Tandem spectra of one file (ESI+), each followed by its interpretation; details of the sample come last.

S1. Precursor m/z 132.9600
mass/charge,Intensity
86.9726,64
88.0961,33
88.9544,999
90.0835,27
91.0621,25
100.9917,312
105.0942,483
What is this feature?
Likely inorganic or metal-containing ion. A better scan would help confirm this. Confidence 0.78. Retention time: 10.2 min.

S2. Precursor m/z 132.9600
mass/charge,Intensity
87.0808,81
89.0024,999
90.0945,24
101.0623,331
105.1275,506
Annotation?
Likely inorganic or metal-containing ion. A better scan would help confirm this. Confidence 0.78. Retention time: 10.2 min.

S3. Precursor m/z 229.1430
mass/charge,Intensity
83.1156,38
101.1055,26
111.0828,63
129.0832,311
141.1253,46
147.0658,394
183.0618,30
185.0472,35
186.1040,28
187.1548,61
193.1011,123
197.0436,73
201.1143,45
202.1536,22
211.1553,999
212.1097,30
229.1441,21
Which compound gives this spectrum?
Ion formula C12H21O4+; adduct and structure open. A better scan would help confirm this. Some main peaks are unassigned, so the spectrum may be mixed. Retention time: 10.3 min.

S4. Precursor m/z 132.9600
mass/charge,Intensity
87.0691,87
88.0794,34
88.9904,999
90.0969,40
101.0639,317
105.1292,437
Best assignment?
Likely inorganic or metal-containing ion. A better scan would help confirm this. Confidence 0.78. Retention time: 10.2 min.

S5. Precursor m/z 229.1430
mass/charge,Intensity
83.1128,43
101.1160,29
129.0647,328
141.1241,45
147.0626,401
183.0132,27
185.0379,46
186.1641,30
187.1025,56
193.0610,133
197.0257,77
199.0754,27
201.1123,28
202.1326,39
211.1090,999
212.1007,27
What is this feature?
Ion formula C12H21O4+; adduct and structure open. A better scan would help confirm this. Some main peaks are unassigned, so the spectrum may be mixed. Retention time: 10.2 min.

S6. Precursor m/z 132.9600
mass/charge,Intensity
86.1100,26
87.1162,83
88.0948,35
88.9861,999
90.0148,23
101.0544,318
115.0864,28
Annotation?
Likely inorganic or metal-containing ion. A better scan would help confirm this. Confidence 0.78. Retention time: 10.3 min.

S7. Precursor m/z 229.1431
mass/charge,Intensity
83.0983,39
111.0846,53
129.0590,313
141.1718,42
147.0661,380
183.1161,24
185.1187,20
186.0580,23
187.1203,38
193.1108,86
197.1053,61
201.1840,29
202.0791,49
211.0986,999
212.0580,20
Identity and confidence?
Ion formula C12H21O4+; adduct and structure open. A better scan would help confirm this. Some main peaks are unassigned, so the spectrum may be mixed. Retention time: 10.2 min.

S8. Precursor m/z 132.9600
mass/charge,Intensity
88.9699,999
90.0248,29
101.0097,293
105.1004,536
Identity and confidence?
Likely inorganic or metal-containing ion. A better scan would help confirm this. Confidence 0.78. Retention time: 10.3 min.

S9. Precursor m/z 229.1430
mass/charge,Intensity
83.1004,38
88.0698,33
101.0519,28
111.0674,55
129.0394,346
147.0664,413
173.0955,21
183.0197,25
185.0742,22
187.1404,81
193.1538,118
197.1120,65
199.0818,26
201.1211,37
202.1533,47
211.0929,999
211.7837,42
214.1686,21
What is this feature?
Ion formula C12H21O4+; adduct and structure open. A better scan would help confirm this. Some main peaks are unassigned, so the spectrum may be mixed. Retention time: 10.2 min.

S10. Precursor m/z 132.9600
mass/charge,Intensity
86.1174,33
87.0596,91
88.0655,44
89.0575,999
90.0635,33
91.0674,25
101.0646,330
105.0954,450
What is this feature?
Likely inorganic or metal-containing ion. A better scan would help confirm this. Confidence 0.78. Retention time: 10.2 min.

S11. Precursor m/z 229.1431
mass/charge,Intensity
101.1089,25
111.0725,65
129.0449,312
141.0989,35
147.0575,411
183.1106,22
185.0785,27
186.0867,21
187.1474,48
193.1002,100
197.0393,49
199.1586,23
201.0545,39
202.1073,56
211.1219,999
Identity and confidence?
Ion formula C12H21O4+; adduct and structure open. A better scan would help confirm this. Some main peaks are unassigned, so the spectrum may be mixed. Retention time: 10.2 min.

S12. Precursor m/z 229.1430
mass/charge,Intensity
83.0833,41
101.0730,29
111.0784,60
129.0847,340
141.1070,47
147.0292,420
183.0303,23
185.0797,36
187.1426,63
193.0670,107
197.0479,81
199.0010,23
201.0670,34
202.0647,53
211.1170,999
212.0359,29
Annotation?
Tentative composition C12H21O4+. A better scan would help confirm this. Some main peaks are unassigned, so the spectrum may be mixed. Retention time: 10.2 min.

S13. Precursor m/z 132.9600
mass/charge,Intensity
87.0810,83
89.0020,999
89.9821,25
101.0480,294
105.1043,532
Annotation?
Likely inorganic or metal-containing ion. A better scan would help confirm this. Confidence 0.78. Retention time: 10.2 min.

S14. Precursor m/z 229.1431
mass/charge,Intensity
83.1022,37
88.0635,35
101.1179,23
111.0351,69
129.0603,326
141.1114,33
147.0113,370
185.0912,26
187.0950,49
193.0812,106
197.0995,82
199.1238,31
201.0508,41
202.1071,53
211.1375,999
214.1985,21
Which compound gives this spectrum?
Tentative composition C12H21O4+. A better scan would help confirm this. Some main peaks are unassigned, so the spectrum may be mixed. Retention time: 10.2 min.

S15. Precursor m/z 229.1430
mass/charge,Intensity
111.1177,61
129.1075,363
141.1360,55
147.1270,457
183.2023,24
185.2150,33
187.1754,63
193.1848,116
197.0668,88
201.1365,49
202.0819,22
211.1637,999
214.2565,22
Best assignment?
Tentative composition C12H21O4+. A better scan would help confirm this. Some main peaks are unassigned, so the spectrum may be mixed. Retention time: 10.3 min.

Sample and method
Organism: Homo sapiens
MS platform: LTQ Orbitrap Velos (Thermo Scientific)
This injection: material: maternal plasma
Study: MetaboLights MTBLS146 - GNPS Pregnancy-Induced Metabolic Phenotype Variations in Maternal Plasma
